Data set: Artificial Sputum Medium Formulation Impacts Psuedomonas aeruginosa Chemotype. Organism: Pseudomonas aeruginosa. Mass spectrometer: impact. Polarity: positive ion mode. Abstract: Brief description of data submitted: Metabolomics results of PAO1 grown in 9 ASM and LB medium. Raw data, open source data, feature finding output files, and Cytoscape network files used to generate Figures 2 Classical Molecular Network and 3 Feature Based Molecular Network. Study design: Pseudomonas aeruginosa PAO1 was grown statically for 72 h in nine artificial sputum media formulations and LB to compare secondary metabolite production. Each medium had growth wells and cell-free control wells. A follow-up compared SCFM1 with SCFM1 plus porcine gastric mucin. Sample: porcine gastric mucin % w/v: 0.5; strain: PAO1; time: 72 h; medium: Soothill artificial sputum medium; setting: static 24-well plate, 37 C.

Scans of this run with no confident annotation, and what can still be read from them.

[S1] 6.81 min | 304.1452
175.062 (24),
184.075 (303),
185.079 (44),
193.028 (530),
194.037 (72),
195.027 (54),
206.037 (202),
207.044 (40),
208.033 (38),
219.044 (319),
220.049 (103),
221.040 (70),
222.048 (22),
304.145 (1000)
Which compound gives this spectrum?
Tentative formulas, best first: C17H23NO2P+ (63% of fragment height); C18H23ClNO+ (60% of fragment height). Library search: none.

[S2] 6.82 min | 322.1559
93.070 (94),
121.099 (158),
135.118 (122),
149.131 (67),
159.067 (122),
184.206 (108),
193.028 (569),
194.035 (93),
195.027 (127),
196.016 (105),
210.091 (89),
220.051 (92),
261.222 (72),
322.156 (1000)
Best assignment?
Tentative formulas, best first: C16H21FN3O3+ (59% of fragment height); C17H25NO3P+ (54% of fragment height). Top candidate: [M+H]+ of C16H20FN3O3. Assuming C16H21FN3O3+: assigned ions: 220.051 C10H7FN3O2+, 196.016 C7H3FN3O3+, 194.035 C8H5FN3O2+, 135.118 C7H16FO+. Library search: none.

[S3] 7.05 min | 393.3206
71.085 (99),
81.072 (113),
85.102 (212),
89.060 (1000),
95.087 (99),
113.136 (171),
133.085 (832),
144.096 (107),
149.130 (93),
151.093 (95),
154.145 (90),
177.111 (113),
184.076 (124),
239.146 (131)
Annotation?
Ion C21H45O6+, likely [M+H]+ of C21H44O6; structure open. Likely class: Organooxygen compounds.
Possible structures for C21H44O6 [M+H]+ (probability): 2-[2-[2-[2-(2-undecoxyethoxy)ethoxy]ethoxy]ethoxy]ethanol, CCCCCCCCCCCOCCOCCOCCOCCOCCO (0.39); CCCCCCCC(C)CCOCCOCCOCCOCCOCCO (0.06); 3-[2-[2-(2-dodecoxyethoxy)ethoxy]ethoxy]propane-1,2-diol, CCCCCCCCCCCCOCCOCCOCCOCC(O)CO (0.06); CCCCCCCCCC(C)OCCOCCOCCOCCOCCO (0.03); other (0.46)
Annotated peaks: 71.085 = C5H11+

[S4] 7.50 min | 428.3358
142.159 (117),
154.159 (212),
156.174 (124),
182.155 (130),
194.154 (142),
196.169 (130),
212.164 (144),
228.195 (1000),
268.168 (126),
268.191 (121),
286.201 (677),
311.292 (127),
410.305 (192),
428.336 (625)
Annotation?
Tentative formulas, best first: C24H46NO5+ (68% of fragment height). Assuming C24H46NO5+: main product ions: 286.201 C15H28NO4+, 268.191 C15H26NO3+, 228.195 C13H26NO2+, 212.164 C12H22NO2+, 196.169 C12H22NO+, 194.154 C12H20NO+, 156.174 C10H22N+, 154.159 C10H20N+. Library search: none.

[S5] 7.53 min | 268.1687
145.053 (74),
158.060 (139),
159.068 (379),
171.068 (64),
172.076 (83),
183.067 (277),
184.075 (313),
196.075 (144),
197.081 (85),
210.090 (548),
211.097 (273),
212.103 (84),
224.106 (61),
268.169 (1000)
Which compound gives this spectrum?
Tentative formulas, best first: C18H22NO+ (75% of fragment height). Top candidate: [M+H]+ of C18H21NO. Assuming C18H22NO+: fragments: 224.106 C15H14NO+, 210.090 C14H12NO+, 196.075 C13H10NO+, 184.075 C12H10NO+, 172.076 C11H10NO+, 158.060 C10H8NO+. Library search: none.

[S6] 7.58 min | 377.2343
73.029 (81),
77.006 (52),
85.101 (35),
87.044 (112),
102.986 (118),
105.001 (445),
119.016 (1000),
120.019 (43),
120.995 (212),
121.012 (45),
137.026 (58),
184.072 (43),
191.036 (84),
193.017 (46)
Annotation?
Ion C19H37O5S+, likely [M+H]+ of C19H36O5S; structure open. Likely class: Carboxylic acids and derivatives.
Annotated peaks: 73.029 = C3H5O2+; 77.006 = C2H5OS+; 87.044 = C4H7O2+; 105.001 = C3H5O2S+; 119.016 = C4H7O2S+; 120.995 = C3H5O3S+; 137.026 = C4H9O3S+; 191.036 = C7H11O4S+ loss of C12H26O; 193.017 = C6H9O5S+ loss of C13H28

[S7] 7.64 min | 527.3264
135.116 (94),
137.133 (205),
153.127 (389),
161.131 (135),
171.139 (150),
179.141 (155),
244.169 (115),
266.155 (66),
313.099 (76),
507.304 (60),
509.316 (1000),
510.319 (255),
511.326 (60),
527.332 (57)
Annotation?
Mass differences fit H2O to 509.316. By mass alone: 135.116 C10H15+. No confident formula. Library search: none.

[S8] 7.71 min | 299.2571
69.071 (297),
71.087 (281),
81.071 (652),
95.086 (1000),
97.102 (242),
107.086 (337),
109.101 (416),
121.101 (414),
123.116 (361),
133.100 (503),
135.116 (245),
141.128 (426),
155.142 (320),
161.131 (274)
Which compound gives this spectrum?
By mass alone: 141.128 C9H17O+, 123.116 C9H15+, 109.101 C8H13+, 95.086 C7H11+. No confident formula. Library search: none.

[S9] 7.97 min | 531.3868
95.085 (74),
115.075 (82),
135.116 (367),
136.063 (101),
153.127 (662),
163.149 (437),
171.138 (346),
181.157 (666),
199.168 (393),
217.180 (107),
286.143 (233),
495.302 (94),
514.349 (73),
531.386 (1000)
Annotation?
By mass alone: 171.138 C10H19O2+, 135.116 C10H15+, 115.075 C6H11O2+, 95.085 C7H11+. No confident formula. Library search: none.

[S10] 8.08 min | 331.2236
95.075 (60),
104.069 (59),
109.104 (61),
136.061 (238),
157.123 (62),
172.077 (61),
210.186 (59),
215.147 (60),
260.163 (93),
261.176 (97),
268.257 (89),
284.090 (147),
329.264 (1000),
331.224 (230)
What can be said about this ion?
Ion formula C19H32NaO3+; adduct and structure open. Another ion of the same compound would help confirm this. Some main peaks are unassigned, so the spectrum may be mixed.

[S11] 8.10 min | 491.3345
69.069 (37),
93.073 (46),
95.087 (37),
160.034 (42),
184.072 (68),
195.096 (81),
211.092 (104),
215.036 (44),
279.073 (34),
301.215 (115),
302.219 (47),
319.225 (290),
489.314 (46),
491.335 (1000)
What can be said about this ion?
Tentative composition C29H47O6+.

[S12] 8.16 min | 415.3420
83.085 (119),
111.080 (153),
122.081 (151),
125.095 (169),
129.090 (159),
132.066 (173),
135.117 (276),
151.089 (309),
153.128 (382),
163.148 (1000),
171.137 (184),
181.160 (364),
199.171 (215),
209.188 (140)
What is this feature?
By mass alone: 163.148 C12H19+, 135.117 C10H15+, 132.066 C5H10NO3+, 122.081 C4H12NO3+, 83.085 C6H11+. No confident formula. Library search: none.

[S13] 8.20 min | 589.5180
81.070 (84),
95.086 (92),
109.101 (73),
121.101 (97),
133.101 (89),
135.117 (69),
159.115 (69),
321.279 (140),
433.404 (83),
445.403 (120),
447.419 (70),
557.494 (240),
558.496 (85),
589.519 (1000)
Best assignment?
Tentative composition C38H69O4+.
Annotated peaks: 81.070 = C6H9+; 95.086 = C7H11+; 109.101 = C8H13+; 121.101 = C9H13+; 133.101 = C10H13+; 135.117 = C10H15+; 321.279 = C21H37O2+; 433.404 = C29H53O2+ loss of C9H16O2; 445.403 = C30H53O2+ loss of C8H16O2; 447.419 = C30H55O2+ loss of C8H14O2; 557.494 = C37H65O3+ loss of CH4O; 589.519 = precursor

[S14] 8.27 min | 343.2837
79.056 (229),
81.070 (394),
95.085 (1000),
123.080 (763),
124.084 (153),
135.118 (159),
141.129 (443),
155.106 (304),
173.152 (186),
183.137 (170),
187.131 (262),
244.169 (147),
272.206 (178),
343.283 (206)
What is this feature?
Tentative composition C20H39O4+.
Possible structures for C20H38O4 [M+H]+ (probability): [(E)-2,4-dihydroxyoctadec-12-enyl] acetate, CCCCCC=CCCCCCCCC(O)CC(O)COC(C)=O (0.19); other (0.81)
Annotated peaks: 81.070 = C6H9+; 95.085 = C7H11+; 123.080 = C8H11O+; 135.118 = C10H15+; 155.106 = C9H15O2+ loss of C11H24O2; 343.283 = precursor

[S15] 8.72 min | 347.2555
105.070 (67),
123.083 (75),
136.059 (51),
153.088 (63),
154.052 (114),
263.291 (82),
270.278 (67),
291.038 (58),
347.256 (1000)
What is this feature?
Tentative composition C20H36NaO3+. Another ion of the same compound would help confirm this.

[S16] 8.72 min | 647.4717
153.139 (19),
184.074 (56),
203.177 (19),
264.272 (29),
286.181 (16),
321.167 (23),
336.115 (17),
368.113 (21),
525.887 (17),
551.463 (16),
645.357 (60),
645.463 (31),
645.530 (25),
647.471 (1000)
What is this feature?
By mass alone: 153.139 C9H17N2+. No confident formula. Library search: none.

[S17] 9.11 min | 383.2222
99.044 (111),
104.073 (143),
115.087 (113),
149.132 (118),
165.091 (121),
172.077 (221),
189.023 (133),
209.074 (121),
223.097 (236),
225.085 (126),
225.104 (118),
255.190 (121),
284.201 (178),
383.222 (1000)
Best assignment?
Tentative composition C24H31O4+. The call may need more than this one scan.

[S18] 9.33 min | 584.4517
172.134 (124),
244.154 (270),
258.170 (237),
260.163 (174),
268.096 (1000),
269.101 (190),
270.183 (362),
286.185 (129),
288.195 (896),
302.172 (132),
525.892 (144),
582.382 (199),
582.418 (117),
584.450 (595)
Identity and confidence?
By mass alone: 172.134 C9H18NO2+. No confident formula. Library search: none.

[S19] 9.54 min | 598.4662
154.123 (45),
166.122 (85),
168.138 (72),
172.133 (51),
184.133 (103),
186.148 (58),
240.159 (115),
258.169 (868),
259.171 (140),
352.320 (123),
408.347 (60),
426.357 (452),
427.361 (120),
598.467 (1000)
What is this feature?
Tentative formulas, best first: C34H64NO7+ (82% of fragment height). Assuming C34H64NO7+: fragment formulas: 426.357 C25H48NO4+, 408.347 C25H46NO3+, 352.320 C22H42NO2+, 258.169 C13H24NO4+, 240.159 C13H22NO3+, 186.148 C10H20NO2+, 184.133 C10H18NO2+, 172.133 C9H18NO2+, 168.138 C10H18NO+, 166.122 C10H16NO+, 154.123 C9H16NO+. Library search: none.

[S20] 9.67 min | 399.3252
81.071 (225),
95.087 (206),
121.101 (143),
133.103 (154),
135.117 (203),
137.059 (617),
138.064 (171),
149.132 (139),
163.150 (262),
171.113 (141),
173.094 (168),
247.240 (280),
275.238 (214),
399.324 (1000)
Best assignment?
Ion formula C27H43O2+; adduct and structure open. A better scan would help confirm this.

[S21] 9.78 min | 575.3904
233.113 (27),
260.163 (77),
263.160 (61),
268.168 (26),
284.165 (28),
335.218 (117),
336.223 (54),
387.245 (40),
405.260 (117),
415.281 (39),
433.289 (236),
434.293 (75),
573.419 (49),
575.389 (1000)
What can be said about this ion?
No confident formula. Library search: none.

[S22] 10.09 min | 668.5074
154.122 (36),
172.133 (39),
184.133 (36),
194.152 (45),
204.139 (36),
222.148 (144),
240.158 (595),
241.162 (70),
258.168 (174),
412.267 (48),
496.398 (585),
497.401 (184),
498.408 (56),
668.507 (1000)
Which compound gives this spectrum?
By mass alone: 172.133 C9H18NO2+, 154.122 C9H16NO+. No confident formula. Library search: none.

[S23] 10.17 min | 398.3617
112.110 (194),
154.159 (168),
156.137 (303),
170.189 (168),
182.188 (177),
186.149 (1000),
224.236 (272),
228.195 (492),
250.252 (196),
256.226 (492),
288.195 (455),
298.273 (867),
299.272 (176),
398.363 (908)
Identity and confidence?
Tentative composition C24H48NO3+.
Annotated peaks: 154.159 = C10H20N+; 186.149 = C10H20NO2+; 228.195 = C13H26NO2+ loss of C11H22O; 250.252 = C17H32N+ loss of C7H16O3; 256.226 = C15H30NO2+ loss of C9H18O; 298.273 = C18H36NO2+ loss of C6H12O; 299.272 = C22H35+ loss of C2H13NO3; 398.363 = precursor

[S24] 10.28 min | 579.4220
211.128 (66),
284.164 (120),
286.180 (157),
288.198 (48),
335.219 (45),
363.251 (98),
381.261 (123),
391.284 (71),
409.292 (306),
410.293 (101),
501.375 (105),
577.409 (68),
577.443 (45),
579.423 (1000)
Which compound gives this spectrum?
Mass differences fit C6H6 to 501.375. No confident formula. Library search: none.

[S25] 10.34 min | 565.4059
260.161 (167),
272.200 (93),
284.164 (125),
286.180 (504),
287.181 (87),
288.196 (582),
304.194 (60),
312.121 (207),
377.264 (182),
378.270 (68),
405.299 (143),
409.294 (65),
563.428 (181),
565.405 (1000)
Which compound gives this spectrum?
No confident formula. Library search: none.

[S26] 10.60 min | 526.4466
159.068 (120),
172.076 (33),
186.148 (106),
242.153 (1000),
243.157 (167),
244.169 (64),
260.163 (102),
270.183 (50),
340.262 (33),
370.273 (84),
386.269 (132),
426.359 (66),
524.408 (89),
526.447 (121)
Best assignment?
Tentative formulas, best first: C31H60NO5+ (69% of fragment height). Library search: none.

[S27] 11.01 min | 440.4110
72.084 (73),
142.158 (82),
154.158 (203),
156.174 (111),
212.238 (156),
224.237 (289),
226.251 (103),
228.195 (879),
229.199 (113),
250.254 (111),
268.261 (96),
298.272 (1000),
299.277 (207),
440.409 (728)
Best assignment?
By mass alone: 156.174 C10H22N+, 142.158 C9H20N+. No confident formula. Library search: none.

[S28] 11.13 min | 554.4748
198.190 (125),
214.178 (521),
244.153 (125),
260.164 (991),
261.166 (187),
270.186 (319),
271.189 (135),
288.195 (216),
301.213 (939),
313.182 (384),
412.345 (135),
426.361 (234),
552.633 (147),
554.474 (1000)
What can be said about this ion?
No confident formula. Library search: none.

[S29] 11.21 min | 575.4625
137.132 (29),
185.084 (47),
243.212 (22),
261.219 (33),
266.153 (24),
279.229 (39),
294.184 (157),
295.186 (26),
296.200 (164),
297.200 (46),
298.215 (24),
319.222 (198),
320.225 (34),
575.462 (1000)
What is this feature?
By mass alone: 137.132 C10H17+. No confident formula. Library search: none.
